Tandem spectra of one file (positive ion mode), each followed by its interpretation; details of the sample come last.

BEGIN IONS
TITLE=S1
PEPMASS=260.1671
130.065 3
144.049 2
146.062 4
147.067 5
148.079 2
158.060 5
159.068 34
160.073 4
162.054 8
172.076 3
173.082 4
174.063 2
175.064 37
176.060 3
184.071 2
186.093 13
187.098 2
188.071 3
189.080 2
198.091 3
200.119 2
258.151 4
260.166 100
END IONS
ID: Probably not a sample metabolite as such: calcium adduct ion, CaC15H26N+. Estimated probability 0.70. Eluted at 212 s.

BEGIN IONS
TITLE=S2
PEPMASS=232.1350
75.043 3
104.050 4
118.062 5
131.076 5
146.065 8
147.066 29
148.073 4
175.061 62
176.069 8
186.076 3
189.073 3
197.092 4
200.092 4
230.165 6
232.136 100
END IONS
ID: C14H18NO2+; most likely C14H17NO2 as [M+H]+. No structure assigned. A better scan would help confirm this. Estimated probability 0.82. Eluted at 212 s.
Peaks: 75.043: C3H7O2+ (C11H11N lost); 104.050: C7H6N+ (C7H12O2 lost); 176.069: C10H10NO2+ (C4H8 lost); 232.136: C14H18NO2+ (precursor)

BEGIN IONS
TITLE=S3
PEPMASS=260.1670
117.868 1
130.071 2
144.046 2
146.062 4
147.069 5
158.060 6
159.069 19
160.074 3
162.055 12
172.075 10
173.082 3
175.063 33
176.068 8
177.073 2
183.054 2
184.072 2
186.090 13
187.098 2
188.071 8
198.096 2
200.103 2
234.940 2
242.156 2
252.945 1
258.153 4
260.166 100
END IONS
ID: Probably not a sample metabolite as such: calcium adduct ion, CaC15H26N+. Estimated probability 0.70. Eluted at 214 s.

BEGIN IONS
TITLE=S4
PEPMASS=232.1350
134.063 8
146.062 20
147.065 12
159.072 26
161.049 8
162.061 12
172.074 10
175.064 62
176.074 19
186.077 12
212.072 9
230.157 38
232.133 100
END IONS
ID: C14H18NO2+; most likely C14H17NO2 as [M+H]+. No structure assigned. Eluted at 214 s.

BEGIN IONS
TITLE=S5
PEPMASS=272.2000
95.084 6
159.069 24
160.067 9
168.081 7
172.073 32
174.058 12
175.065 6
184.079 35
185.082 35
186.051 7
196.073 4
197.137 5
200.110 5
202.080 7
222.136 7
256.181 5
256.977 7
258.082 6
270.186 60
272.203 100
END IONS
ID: C18H26NO+; most likely C18H25NO as [M+H]+. No structure assigned. Eluted at 214 s.

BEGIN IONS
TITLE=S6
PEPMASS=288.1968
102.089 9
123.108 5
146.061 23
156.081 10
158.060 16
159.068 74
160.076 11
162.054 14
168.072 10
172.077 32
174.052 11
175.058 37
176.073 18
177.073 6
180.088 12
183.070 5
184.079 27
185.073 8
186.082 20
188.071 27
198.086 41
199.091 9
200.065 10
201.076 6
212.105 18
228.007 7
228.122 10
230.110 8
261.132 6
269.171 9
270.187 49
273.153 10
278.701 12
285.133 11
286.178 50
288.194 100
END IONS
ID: The ion is C18H26NO2+. Eluted at 218 s.

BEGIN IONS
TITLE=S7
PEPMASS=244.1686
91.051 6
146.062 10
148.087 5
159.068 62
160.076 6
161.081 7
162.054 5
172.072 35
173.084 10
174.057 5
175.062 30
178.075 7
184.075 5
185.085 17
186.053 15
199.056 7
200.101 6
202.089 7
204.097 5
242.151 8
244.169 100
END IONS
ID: Best structure, with high confidence: HHQ, CCCCCCCc1cc(=O)c2ccccc2[nH]1 (C16H21NO, [M+H]+). Eluted at 218 s.

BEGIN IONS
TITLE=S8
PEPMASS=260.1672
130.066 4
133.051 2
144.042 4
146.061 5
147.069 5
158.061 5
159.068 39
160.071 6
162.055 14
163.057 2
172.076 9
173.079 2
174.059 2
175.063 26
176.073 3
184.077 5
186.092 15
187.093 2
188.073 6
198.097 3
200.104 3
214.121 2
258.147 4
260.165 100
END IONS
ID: Probably not a sample metabolite as such: calcium adduct ion, CaC15H26N+. Estimated probability 0.70. Eluted at 220 s.

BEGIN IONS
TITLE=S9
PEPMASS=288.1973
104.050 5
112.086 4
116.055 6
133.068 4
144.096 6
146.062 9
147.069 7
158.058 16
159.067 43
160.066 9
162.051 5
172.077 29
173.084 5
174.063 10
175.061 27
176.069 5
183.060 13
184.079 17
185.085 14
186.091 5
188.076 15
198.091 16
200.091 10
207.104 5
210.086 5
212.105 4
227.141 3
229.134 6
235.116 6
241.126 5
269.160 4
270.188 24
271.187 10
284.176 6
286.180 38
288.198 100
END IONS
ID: The ion is C18H26NO2+. Eluted at 220 s.

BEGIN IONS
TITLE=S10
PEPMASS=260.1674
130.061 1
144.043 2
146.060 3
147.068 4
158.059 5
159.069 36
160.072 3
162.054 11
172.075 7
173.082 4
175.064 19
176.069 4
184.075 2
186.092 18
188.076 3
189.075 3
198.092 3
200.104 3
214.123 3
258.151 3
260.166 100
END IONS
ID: Probably not a sample metabolite as such: calcium adduct ion, CaC15H26N+. Estimated probability 0.70. Eluted at 222 s.

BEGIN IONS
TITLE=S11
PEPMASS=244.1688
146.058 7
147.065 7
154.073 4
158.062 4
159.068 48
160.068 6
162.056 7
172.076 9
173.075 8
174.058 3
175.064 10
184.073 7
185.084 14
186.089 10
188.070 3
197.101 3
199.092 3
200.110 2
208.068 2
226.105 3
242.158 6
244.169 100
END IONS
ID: Tentative composition C16H22NO+. A better scan would help confirm this. Eluted at 222 s.

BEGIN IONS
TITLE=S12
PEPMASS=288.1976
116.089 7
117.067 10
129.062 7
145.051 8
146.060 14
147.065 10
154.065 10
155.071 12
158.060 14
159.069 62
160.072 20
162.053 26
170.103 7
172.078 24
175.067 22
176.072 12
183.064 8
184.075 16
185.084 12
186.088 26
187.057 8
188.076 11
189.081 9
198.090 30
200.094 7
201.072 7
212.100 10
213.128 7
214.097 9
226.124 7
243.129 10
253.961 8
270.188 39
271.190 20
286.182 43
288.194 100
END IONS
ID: The ion is C18H26NO2+. Eluted at 222 s.

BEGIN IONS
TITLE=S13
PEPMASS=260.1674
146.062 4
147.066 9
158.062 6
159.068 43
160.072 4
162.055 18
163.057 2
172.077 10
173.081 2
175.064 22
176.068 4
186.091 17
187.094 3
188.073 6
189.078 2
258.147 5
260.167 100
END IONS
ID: Probably not a sample metabolite as such: calcium adduct ion, CaC15H26N+. Estimated probability 0.70. Eluted at 224 s.

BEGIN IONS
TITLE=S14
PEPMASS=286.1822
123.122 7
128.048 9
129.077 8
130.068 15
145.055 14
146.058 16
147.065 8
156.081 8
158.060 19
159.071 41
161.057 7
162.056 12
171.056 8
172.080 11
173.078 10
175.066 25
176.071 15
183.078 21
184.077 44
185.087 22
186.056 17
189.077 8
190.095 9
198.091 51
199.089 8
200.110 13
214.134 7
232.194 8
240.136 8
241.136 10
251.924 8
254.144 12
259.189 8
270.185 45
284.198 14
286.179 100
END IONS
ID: C18H24NO2+; most likely C18H23NO2 as [M+H]+. No structure assigned. Eluted at 226 s.

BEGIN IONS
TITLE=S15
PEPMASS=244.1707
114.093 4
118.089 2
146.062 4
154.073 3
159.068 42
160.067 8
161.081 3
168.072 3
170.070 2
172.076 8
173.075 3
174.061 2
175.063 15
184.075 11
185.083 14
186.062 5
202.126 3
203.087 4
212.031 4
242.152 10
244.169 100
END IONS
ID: Best structure, with high confidence: HHQ, CCCCCCCc1cc(=O)c2ccccc2[nH]1 (C16H21NO, [M+H]+). Eluted at 228 s.

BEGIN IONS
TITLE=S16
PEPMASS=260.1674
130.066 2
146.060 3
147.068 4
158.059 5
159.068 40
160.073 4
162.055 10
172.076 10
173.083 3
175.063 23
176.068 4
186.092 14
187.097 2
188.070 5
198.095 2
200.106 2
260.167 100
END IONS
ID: Probably not a sample metabolite as such: calcium adduct ion, CaC15H26N+. Estimated probability 0.70. Eluted at 230 s.

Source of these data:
Organism: Pseudomonas aeruginosa
Mass spectrometer: microTOF LC
Run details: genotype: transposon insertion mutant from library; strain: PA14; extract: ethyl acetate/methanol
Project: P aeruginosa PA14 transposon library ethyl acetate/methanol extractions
Tags: proteomics
